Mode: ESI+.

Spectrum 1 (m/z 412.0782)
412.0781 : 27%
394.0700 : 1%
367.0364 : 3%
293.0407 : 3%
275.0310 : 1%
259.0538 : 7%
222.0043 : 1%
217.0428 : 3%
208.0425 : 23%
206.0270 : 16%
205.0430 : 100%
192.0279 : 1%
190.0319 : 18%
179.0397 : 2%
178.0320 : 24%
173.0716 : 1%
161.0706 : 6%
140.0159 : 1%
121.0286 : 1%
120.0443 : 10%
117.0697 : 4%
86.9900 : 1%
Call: Formula candidates: C17H19FN3O4S2+ (97% of fragment height); C20H18N3O3S2+ (94% of fragment height). If right, neutral C17H18FN3O4S2, [M+H]+. Under C17H19FN3O4S2+: fragment formulas: 208.0425 C10H10NO2S+, 190.0319 C10H8NOS+, 178.0320 C9H8NOS+, 161.0706 C9H9N2O+, 120.0443 C7H6NO+, 117.0697 C9H9+. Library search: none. Observed at 316 s.

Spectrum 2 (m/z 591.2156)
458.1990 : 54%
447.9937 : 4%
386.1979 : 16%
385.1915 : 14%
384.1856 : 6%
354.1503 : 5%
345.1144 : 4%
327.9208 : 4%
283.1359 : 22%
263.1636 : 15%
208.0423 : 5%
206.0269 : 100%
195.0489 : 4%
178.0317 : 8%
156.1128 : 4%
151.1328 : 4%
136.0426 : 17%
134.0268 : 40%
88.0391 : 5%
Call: Formula candidates: C32H35N2O7S+ (89% of fragment height). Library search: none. Observed at 291 s.

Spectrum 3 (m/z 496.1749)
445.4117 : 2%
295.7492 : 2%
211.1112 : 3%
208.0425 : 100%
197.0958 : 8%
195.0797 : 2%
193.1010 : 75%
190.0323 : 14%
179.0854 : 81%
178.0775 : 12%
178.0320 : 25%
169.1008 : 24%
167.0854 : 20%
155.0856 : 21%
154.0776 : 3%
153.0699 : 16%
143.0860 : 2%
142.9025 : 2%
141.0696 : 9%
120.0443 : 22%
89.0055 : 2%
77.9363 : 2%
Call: Small ions: 169.1008 C13H13+, 155.0856 C12H11+, 141.0696 C11H9+. Formula candidates: C22H30N3O8S+ (96% of fragment height). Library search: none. Observed at 314 s.

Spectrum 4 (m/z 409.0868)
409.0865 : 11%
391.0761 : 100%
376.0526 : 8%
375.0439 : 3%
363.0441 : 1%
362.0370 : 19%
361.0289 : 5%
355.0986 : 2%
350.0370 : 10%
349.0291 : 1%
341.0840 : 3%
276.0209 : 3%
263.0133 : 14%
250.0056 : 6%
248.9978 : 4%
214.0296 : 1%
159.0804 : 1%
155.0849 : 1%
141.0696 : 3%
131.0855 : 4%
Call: Mass differences fit H2O to 391.0761. Formula candidates: C17H17N2O10+ (93% of fragment height); C23H19Cl2N2O+ (100% of fragment height). If right, neutral C17H16N2O10, [M+H]+. Under C17H17N2O10+: fragment formulas: 391.0761 C17H15N2O9+, 361.0289 C15H9N2O9+, 263.0133 C7H7N2O9+, 248.9978 C6H5N2O9+. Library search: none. Observed at 320 s.

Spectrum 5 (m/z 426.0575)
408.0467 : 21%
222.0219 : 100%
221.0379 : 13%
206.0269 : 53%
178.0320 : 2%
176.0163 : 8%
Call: Ion formula probably C20H16N3O4S2+. (p = 0.69). Observed at 288 s.
Peak assignments: 408.0467 C20H14N3O3S2+; 222.0219 C10H8NO3S+; 206.0269 C10H8NO2S+; 176.0163 C9H6NOS+

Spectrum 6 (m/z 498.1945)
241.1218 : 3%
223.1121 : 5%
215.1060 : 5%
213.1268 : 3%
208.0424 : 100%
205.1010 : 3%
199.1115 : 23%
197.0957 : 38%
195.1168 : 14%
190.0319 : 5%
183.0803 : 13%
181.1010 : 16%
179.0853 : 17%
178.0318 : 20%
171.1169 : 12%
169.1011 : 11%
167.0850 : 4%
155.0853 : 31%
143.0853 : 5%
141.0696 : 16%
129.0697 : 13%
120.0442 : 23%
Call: Formula candidates: C27H32NO6S+ (100% of fragment height). Under C27H32NO6S+: main product ions: 223.1121 C16H15O+, 215.1060 C14H15O2+, 208.0424 C10H10NO2S+, 199.1115 C14H15O+, 197.0957 C14H13O+, 195.1168 C15H15+, 190.0319 C10H8NOS+, 183.0803 C13H11O+, 181.1010 C14H13+, 179.0853 C14H11+, 178.0318 C9H8NOS+, 171.1169 C13H15+, 169.1011 C13H13+, 155.0853 C12H11+, 143.0853 C11H11+, 141.0696 C11H9+, 129.0697 C10H9+, 120.0442 C7H6NO+. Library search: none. Observed at 318 s.

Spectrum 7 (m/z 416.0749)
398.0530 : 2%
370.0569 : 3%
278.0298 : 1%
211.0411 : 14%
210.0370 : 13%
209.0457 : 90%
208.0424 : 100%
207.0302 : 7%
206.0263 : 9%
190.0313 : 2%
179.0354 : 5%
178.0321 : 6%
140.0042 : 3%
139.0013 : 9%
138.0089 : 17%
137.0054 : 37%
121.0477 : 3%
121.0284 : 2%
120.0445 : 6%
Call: Formula candidates: C15H18N3O9S+ (98% of fragment height). If right, neutral C15H17N3O9S, [M+H]+. Under C15H18N3O9S+: peaks explained: 210.0370 C13H8NS+, 208.0424 C10H10NO2S+, 178.0321 C9H8NOS+, 137.0054 C7H5OS+, 120.0445 C7H6NO+. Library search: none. Observed at 306 s.

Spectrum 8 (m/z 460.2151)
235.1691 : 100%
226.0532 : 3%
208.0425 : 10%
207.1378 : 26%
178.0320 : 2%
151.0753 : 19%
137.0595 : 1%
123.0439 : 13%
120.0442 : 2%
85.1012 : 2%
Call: Ion formula probably C25H34NO5S+. Class: Benzene and substituted derivatives. A better scan would help confirm this. (p = 0.87). Observed at 315 s.
Peak assignments: 235.1691 C15H23O2+; 208.0425 C10H10NO2S+; 207.1378 C13H19O2+; 151.0753 C9H11O2+; 123.0439 C7H7O2+

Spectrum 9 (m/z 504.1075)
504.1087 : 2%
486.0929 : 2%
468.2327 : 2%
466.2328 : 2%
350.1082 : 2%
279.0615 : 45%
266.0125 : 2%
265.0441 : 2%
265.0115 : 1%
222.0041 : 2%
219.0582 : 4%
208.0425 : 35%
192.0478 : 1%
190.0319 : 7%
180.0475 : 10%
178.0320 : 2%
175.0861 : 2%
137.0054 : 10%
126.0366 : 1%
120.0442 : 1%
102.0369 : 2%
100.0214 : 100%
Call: Likely formula C23H25N3O4S3 ([M+H]+, ion C23H26N3O4S3+). (p = 0.80). Observed at 316 s.
Peak assignments: 504.1087 C23H26N3O4S3+ precursor; 279.0615 C13H15N2OS2+; 208.0425 C10H10NO2S+; 190.0319 C10H8NOS+; 180.0475 C9H10NOS+; 137.0054 C7H5OS+; 100.0214 C4H6NS+

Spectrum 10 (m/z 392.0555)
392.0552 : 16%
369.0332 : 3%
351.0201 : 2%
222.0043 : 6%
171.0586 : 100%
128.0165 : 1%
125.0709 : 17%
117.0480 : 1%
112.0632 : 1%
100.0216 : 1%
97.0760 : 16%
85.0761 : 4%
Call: Small ions: 125.0709 C6H9N2O+, 97.0760 C5H9N2+. Formula candidates: C16H14N3O7S+ (90% of fragment height). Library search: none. Observed at 296 s.

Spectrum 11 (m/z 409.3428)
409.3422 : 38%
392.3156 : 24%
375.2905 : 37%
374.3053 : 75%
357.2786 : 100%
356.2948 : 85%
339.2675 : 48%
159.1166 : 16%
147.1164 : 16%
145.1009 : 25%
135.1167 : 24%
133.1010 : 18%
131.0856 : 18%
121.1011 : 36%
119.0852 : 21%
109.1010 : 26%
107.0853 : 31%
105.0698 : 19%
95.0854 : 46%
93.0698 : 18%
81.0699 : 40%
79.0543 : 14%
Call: Ion formula probably C24H45N2O3+. (p = 0.81). Observed at 297 s.
Peak assignments: 409.3422 C24H45N2O3+ precursor; 392.3156 C24H42NO3+; 374.3053 C24H40NO2+; 356.2948 C24H38NO+; 159.1166 C12H15+; 147.1164 C11H15+; 145.1009 C11H13+; 135.1167 C10H15+; 133.1010 C10H13+; 131.0856 C10H11+; 121.1011 C9H13+; 119.0852 C9H11+; 109.1010 C8H13+; 107.0853 C8H11+; 105.0698 C8H9+; 95.0854 C7H11+; 93.0698 C7H9+; 81.0699 C6H9+; 79.0543 C6H7+

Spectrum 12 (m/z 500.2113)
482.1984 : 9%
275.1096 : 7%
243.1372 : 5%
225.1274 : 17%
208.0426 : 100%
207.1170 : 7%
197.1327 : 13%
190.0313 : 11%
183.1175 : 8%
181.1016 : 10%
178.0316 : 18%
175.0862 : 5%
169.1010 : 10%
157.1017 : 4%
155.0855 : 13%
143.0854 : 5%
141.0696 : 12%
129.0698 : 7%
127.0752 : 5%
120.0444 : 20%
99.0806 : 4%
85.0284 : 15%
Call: Small ions: 169.1010 C13H13+, 155.0855 C12H11+, 143.0854 C11H11+, 141.0696 C11H9+, 129.0698 C10H9+, 85.0284 C4H5O2+. Formula candidates: C27H34NO6S+ (97% of fragment height). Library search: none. Observed at 315 s.

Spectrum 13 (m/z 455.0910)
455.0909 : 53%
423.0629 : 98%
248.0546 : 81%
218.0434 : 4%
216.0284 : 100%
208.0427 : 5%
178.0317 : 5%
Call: Formula candidates: C22H19N2O7S+ (94% of fragment height). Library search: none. Observed at 305 s.

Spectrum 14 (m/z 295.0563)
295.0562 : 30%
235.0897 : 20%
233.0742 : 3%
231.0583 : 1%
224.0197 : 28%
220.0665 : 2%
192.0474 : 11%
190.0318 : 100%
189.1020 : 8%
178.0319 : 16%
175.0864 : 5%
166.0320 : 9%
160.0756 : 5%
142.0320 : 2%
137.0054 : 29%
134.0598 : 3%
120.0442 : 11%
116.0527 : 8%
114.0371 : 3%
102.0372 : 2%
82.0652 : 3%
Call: Likely formula C13H14N2O2S2 ([M+H]+, ion C13H15N2O2S2+). (p = 0.86). Observed at 295 s.
Peak assignments: 295.0562 C13H15N2O2S2+ precursor; 235.0897 C12H15N2OS+; 224.0197 C10H10NOS2+; 192.0474 C10H10NOS+; 190.0318 C10H8NOS+; 189.1020 C11H13N2O+; 178.0319 C9H8NOS+; 175.0864 C10H11N2O+; 166.0320 C8H8NOS+; 160.0756 C10H10NO+; 137.0054 C7H5OS+; 120.0442 C7H6NO+; 116.0527 C5H10NS+

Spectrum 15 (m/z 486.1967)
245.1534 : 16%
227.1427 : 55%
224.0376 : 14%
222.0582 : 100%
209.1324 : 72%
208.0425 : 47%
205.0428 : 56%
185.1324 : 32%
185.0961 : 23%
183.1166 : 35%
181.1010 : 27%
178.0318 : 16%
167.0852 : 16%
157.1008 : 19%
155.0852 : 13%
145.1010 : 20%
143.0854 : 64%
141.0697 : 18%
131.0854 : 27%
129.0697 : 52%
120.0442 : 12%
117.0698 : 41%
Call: Small ions: 157.1008 C12H13+, 155.0852 C12H11+, 145.1010 C11H13+, 143.0854 C11H11+, 141.0697 C11H9+, 131.0854 C10H11+, 129.0697 C10H9+, 117.0698 C9H9+. No confident formula. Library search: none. Observed at 302 s.

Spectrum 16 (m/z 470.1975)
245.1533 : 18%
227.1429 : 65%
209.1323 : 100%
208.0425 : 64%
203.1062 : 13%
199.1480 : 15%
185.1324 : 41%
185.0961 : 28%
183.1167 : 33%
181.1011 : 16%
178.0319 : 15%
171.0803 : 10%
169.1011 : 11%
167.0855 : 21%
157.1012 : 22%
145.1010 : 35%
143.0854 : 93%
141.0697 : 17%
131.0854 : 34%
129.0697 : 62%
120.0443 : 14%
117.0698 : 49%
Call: Ion formula probably C26H32NO5S+. Another ion of the same compound would help confirm this. (p = 0.59). Observed at 314 s.
Peak assignments: 245.1533 C16H21O2+; 227.1429 C16H19O+; 209.1323 C16H17+; 208.0425 C10H10NO2S+; 203.1062 C13H15O2+; 199.1480 C15H19+; 185.1324 C14H17+; 185.0961 C13H13O+; 183.1167 C14H15+; 181.1011 C14H13+; 178.0319 C9H8NOS+; 171.0803 C12H11O+; 169.1011 C13H13+; 167.0855 C13H11+; 157.1012 C12H13+; 145.1010 C11H13+; 143.0854 C11H11+; 141.0697 C11H9+; 131.0854 C10H11+; 129.0697 C10H9+; 120.0443 C7H6NO+; 117.0698 C9H9+

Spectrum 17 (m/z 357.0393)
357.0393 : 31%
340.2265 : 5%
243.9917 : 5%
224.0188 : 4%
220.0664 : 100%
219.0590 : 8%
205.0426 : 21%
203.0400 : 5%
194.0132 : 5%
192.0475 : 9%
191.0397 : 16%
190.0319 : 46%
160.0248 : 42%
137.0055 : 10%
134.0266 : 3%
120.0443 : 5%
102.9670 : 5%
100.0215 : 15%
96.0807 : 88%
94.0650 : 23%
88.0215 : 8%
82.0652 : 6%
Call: Small ions: 96.0807 C6H10N+, 94.0650 C6H8N+, 82.0652 C5H8N+. Formula candidates: C13H13N2O8S+ (92% of fragment height). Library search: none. Observed at 290 s.

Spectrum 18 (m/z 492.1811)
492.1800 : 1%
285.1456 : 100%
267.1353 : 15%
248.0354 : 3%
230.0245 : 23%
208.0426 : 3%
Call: Formula candidates: C26H31NNaO5S+ (100% of fragment height). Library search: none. Observed at 318 s.

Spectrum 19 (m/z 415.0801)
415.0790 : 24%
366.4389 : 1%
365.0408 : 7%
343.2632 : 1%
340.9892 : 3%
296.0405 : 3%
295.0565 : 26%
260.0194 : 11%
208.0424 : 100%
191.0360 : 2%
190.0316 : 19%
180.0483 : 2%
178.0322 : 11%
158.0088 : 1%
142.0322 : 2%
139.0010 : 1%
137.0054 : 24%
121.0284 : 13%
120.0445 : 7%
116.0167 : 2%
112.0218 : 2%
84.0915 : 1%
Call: Ion formula probably C20H19N2O4S2+. (p = 0.77). Observed at 313 s.
Peak assignments: 415.0790 C20H19N2O4S2+ precursor; 365.0408 C19H13N2O2S2+; 295.0565 C13H15N2O2S2+; 260.0194 C13H10NOS2+; 208.0424 C10H10NO2S+; 190.0316 C10H8NOS+; 178.0322 C9H8NOS+; 137.0054 C7H5OS+; 121.0284 C7H5O2+; 120.0445 C7H6NO+

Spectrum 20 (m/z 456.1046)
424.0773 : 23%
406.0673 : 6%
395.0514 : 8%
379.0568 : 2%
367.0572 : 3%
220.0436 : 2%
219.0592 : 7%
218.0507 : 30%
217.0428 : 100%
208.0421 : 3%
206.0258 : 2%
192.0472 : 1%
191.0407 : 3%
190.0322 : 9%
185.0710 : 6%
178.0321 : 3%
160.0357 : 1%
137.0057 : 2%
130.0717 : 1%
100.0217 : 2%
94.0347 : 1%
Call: Likely formula C22H21N3O4S2 ([M+H]+, ion C22H22N3O4S2+). (p = 0.82). Observed at 309 s.
Peak assignments: 424.0773 C21H18N3O3S2+; 406.0673 C21H16N3O2S2+; 395.0514 C20H15N2O3S2+; 219.0592 C11H11N2OS+; 218.0507 C11H10N2OS+•; 217.0428 C11H9N2OS+; 190.0322 C10H8NOS+; 185.0710 C11H9N2O+

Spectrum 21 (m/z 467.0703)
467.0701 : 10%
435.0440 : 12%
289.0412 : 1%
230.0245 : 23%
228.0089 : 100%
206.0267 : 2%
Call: Ion formula probably C21H20N2NaO5S2+. Another ion of the same compound would help confirm this. (p = 0.83). Observed at 293 s.
Peak assignments: 467.0701 C21H20N2NaO5S2+ precursor; 435.0440 C20H16N2NaO4S2+; 228.0089 C10H7NNaO2S+

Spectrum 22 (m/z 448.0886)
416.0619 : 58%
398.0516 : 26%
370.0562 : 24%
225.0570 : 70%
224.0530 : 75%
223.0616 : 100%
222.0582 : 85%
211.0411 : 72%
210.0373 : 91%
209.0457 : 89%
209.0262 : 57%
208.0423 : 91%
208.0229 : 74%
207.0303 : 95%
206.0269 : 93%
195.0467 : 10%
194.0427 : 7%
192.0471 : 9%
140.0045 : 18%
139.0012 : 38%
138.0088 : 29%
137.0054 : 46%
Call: Likely formula C21H21NO6S2 ([M+H]+, ion C21H22NO6S2+). A better scan would help confirm this. (p = 0.86). Observed at 293 s.
Peak assignments: 416.0619 C20H18NO5S2+; 398.0516 C20H16NO4S2+; 370.0562 C19H16NO3S2+; 224.0530 C14H10NS+; 223.0616 C12H15S2+; 222.0582 C11H12NO2S+; 210.0373 C13H8NS+; 209.0457 C11H13S2+; 209.0262 C10H9O3S+; 208.0423 C10H10NO2S+; 208.0229 C9H6NO5+; 207.0303 C11H11S2+; 206.0269 C10H8NO2S+; 195.0467 C10H11O2S+; 192.0471 C10H10NOS+; 137.0054 C7H5OS+

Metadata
Organism or sample type: Pseudomonas
Acquired on: Q Exactive
Sample metadata: fraction: 7
Title: Fractions Pseudomonas
MassIVE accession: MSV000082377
